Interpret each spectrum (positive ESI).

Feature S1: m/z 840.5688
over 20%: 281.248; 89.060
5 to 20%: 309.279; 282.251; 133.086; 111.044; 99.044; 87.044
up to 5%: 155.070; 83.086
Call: Best ion formula, uncertain: C42H82NO15+. This spectrum alone may not be enough to confirm it. Eluted at 6.3 min.
Ranked candidates for C42H78O15 [M+NH4]+: Triton X-100.14, CC(C)(C)CC(C)(C)c1ccc(OCCOCCOCCOCCOCCOCCOCCOCCOCCOCCOCCOCCOCCOCCO)cc1 0.17 | CCCCCCCCc1ccc(OCCOCCOCCOCCOCCOCCOCCOCCOCCOCCOCCOCCOCCOCCO)cc1 0.14 | not listed 0.69
Annotated peaks: 83.086: C6H11+ | 87.044: C4H7O2+ | 89.060: C4H9O2+ | 99.044: C5H7O2+ | 111.044: C6H7O2+ | 133.086: C6H13O3+ | 155.070: C8H11O3+ | 281.248: C18H33O2+ | 309.279: C20H37O2+

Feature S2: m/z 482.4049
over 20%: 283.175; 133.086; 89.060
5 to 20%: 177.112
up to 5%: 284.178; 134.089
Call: Likely formula C25H52O7 ([M+NH4]+, ion C25H56NO7+). Class: Organooxygen compounds. Eluted at 6.3 min.
Ranked candidates for C25H52O7 [M+NH4]+: CCCCCCCCCCCCCOCCOCCOCCOCCOCCOCCO 0.27 | CCCCCCCCCCCC(C)OCCOCCOCCOCCOCCOCCO (in silico) 0.08 | not listed 0.65
Annotated peaks: 283.175: C12H27O7+

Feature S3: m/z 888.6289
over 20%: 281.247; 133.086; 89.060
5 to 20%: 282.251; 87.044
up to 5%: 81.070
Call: Low-mass fragments fit 133.086 C6H13O3+, 89.060 C4H9O2+, 87.044 C4H7O2+. No confident formula. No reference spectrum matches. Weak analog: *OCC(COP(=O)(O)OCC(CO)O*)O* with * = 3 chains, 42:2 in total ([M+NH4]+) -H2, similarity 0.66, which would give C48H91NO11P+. Eluted at 6.3 min.

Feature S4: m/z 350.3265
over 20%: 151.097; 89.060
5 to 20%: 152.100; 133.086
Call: [M+NH4]+ of C19H40O4; a weak lead is 2-[2-(2-tridecoxyethoxy)ethoxy]ethanol, CCCCCCCCCCCCCOCCOCCOCCO or something close to it. Eluted at 6.3 min.
Ranked candidates for C19H40O4 [M+NH4]+: 2-[2-(2-tridecoxyethoxy)ethoxy]ethanol, CCCCCCCCCCCCCOCCOCCOCCO 0.50 | 2-[2-(2-tridecan-2-yloxyethoxy)ethoxy]ethanol, CCCCCCCCCCCC(C)OCCOCCOCCO 0.09 | not listed 0.41
Annotated peaks: 151.097: C6H15O4+

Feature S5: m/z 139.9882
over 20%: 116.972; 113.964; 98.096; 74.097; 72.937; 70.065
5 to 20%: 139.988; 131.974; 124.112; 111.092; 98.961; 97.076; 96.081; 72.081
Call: Likely inorganic or metal-containing ion. This scan alone may not settle the call. Eluted at 6.3 min.

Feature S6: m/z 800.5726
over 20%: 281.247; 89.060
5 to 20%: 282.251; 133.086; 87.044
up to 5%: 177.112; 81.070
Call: Likely formula C40H78O14 ([M+NH4]+, ion C40H82NO14+). Class: Fatty Acyls. Eluted at 6.4 min.
Ranked candidates for C40H78O14 [M+NH4]+: CCCCCCC=CCCCCCCCC(=O)OCCOCCOCCOCCOCCOCCOCCOCCOCCOCCOCCOCCO (in silico) 0.13 | CCCCCCC(O)CC=CCCCCCCCC(=O)OCCOCCOCCOCCOCCOCCOCCOCCOCCOCCOCCO (in silico) 0.04 | not listed 0.83
Annotated peaks: 81.070: C6H9+ | 87.044: C4H7O2+ | 89.060: C4H9O2+ | 133.086: C6H13O3+ | 177.112: C8H17O4+ | 281.247: C18H33O2+

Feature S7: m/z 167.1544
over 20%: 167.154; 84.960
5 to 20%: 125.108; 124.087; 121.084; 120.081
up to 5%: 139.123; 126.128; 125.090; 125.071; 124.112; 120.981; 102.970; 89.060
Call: Best ion formula, uncertain: C10H19N2+. This spectrum alone may not be enough to confirm it. Eluted at 6.4 min.

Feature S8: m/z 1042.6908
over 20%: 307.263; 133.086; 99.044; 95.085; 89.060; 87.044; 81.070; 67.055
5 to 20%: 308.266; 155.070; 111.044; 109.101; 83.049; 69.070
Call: Low-mass fragments fit 155.070 C8H11O3+, 133.086 C6H13O3+, 111.044 C6H7O2+, 109.101 C8H13+, 99.044 C5H7O2+, 95.085 C7H11+, 89.060 C4H9O2+, 87.044 C4H7O2+, 83.049 C5H7O+, 81.070 C6H9+, 69.070 C5H9+, 67.055 C5H7+. No confident formula. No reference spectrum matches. Eluted at 6.4 min.

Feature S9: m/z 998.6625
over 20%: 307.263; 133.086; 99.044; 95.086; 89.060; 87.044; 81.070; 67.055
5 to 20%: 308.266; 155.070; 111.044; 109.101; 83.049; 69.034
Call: Best ion formula, uncertain: C50H96NO18+. Eluted at 6.4 min.
Annotated peaks: 67.055: C5H7+ | 69.034: C4H5O+ | 81.070: C6H9+ | 83.049: C5H7O+ | 87.044: C4H7O2+ | 89.060: C4H9O2+ | 95.086: C7H11+ | 99.044: C5H7O2+ | 109.101: C8H13+ | 111.044: C6H7O2+ | 133.086: C6H13O3+ | 155.070: C8H11O3+ | 307.263: C20H35O2+

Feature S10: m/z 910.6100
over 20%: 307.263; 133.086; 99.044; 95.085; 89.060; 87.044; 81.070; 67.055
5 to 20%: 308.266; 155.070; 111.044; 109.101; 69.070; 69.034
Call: Best ion formula, uncertain: C46H88NO16+. Eluted at 6.4 min.
Annotated peaks: 67.055: C5H7+ | 69.034: C4H5O+ | 69.070: C5H9+ | 81.070: C6H9+ | 87.044: C4H7O2+ | 89.060: C4H9O2+ | 95.085: C7H11+ | 99.044: C5H7O2+ | 109.101: C8H13+ | 111.044: C6H7O2+ | 133.086: C6H13O3+ | 155.070: C8H11O3+ | 307.263: C20H35O2+

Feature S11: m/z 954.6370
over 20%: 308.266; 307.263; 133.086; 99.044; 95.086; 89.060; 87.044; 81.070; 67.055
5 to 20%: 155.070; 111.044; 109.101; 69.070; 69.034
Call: Best ion formula, uncertain: C48H92NO17+. Eluted at 6.4 min.
Annotated peaks: 67.055: C5H7+ | 69.034: C4H5O+ | 69.070: C5H9+ | 81.070: C6H9+ | 87.044: C4H7O2+ | 89.060: C4H9O2+ | 95.086: C7H11+ | 99.044: C5H7O2+ | 109.101: C8H13+ | 111.044: C6H7O2+ | 133.086: C6H13O3+ | 155.070: C8H11O3+ | 307.263: C20H35O2+

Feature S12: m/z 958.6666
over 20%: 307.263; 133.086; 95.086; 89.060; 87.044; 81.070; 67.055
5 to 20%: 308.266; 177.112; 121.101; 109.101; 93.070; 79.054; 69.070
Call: Best ion formula, uncertain: C48H96NO17+. Eluted at 6.4 min.
Ranked candidates for C48H92O17 [M+NH4]+: CCCCCC=CCC=CCCCCCCCC(=O)OCCOCCOCCOCCOCCOCCOCCOCCOCCOCCOCCOCCOCCOCCOCCO (in silico) 0.15 | not listed 0.85
Annotated peaks: 67.055: C5H7+ | 69.070: C5H9+ | 79.054: C6H7+ | 81.070: C6H9+ | 87.044: C4H7O2+ | 89.060: C4H9O2+ | 93.070: C7H9+ | 95.086: C7H11+ | 109.101: C8H13+ | 121.101: C9H13+ | 133.086: C6H13O3+ | 177.112: C8H17O4+ | 307.263: C20H35O2+

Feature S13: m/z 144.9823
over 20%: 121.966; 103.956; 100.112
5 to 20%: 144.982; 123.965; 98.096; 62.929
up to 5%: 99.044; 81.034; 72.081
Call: Likely inorganic or metal-containing ion. This scan alone may not settle the call. Eluted at 6.5 min.

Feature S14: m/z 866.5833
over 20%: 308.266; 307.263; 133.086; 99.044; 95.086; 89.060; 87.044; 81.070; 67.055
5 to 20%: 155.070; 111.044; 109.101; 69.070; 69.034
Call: Best ion formula, uncertain: C44H84NO15+. Eluted at 6.5 min.
Annotated peaks: 67.055: C5H7+ | 69.034: C4H5O+ | 69.070: C5H9+ | 81.070: C6H9+ | 87.044: C4H7O2+ | 89.060: C4H9O2+ | 95.086: C7H11+ | 99.044: C5H7O2+ | 109.101: C8H13+ | 111.044: C6H7O2+ | 133.086: C6H13O3+ | 155.070: C8H11O3+ | 307.263: C20H35O2+

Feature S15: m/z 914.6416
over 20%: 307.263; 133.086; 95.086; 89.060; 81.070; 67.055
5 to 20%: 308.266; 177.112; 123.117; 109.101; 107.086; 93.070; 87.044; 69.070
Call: Best ion formula, uncertain: C46H92NO16+. Eluted at 6.5 min.
Ranked candidates for C46H88O16 [M+NH4]+: CCCCCC=CCC=CCCCCCCCC(=O)OCCOCCOCCOCCOCCOCCOCCOCCOCCOCCOCCOCCOCCOCCO (in silico) 0.12 | not listed 0.88
Annotated peaks: 67.055: C5H7+ | 69.070: C5H9+ | 81.070: C6H9+ | 87.044: C4H7O2+ | 89.060: C4H9O2+ | 93.070: C7H9+ | 95.086: C7H11+ | 107.086: C8H11+ | 109.101: C8H13+ | 123.117: C9H15+ | 133.086: C6H13O3+ | 177.112: C8H17O4+ | 307.263: C20H35O2+

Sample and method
MS platform: Q Exactive
Study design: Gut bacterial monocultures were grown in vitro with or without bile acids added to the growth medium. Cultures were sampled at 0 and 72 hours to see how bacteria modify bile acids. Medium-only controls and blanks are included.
Sample: run type: blank
Project: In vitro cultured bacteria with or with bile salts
